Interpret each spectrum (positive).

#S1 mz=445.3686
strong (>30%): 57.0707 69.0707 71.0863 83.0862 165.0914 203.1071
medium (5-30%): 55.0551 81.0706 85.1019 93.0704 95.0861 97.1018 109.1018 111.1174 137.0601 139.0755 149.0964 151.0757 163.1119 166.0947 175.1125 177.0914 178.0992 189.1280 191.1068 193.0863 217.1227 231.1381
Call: Low-mass fragments fit 111.1174 C8H15+, 109.1018 C8H13+, 97.1018 C7H13+, 95.0861 C7H11+, 93.0704 C7H9+, 85.1019 C6H13+, 83.0862 C6H11+, 81.0706 C6H9+, 71.0863 C5H11+, 69.0707 C5H9+, 57.0707 C4H9+, 55.0551 C4H7+. Retention time: 8.7 min.

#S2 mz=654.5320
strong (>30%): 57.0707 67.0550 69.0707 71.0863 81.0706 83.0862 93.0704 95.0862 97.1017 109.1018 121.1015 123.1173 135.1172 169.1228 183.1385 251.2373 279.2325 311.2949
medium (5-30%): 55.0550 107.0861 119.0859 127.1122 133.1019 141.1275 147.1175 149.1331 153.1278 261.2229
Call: Low-mass fragments fit 169.1228 C10H17O2+, 153.1278 C10H17O+, 149.1331 C11H17+, 147.1175 C11H15+, 135.1172 C10H15+, 133.1019 C10H13+, 127.1122 C8H15O+, 123.1173 C9H15+, 121.1015 C9H13+, 119.0859 C9H11+, 109.1018 C8H13+, 107.0861 C8H11+, 97.1017 C7H13+, 95.0862 C7H11+, 93.0704 C7H9+, 83.0862 C6H11+, 81.0706 C6H9+, 71.0863 C5H11+, 69.0707 C5H9+, 67.0550 C5H7+, 57.0707 C4H9+, 55.0550 C4H7+. Retention time: 8.7 min.

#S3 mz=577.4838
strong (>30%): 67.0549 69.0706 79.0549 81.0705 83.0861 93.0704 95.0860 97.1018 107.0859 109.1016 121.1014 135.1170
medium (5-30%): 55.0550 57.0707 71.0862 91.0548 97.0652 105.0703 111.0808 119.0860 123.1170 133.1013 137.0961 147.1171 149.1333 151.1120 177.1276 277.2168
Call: Low-mass fragments fit 149.1333 C11H17+, 147.1171 C11H15+, 135.1170 C10H15+, 133.1013 C10H13+, 123.1170 C9H15+, 121.1014 C9H13+, 119.0860 C9H11+, 111.0808 C7H11O+, 109.1016 C8H13+, 107.0859 C8H11+, 105.0703 C8H9+, 97.1018 C7H13+, 97.0652 C6H9O+, 95.0860 C7H11+, 93.0704 C7H9+, 91.0548 C7H7+, 83.0861 C6H11+, 81.0705 C6H9+, 79.0549 C6H7+, 71.0862 C5H11+, 69.0706 C5H9+, 67.0549 C5H7+, 57.0707 C4H9+, 55.0550 C4H7+. Often a marker: 91.0548 (benzyl or tropylium); isomers are possible. Retention time: 8.7 min.

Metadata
Organism or sample type: Euphorbiaceae
MS platform: Q-Exactive Plus
Preparation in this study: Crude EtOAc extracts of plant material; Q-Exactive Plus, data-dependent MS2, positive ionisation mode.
This injection: method: Q-Exactive Plus, ddMS2, positive mode; material: plant crude extract; setting: New Caledonia; extract: ethyl acetate
Study: New Caledonian Euphorbiaceae part1
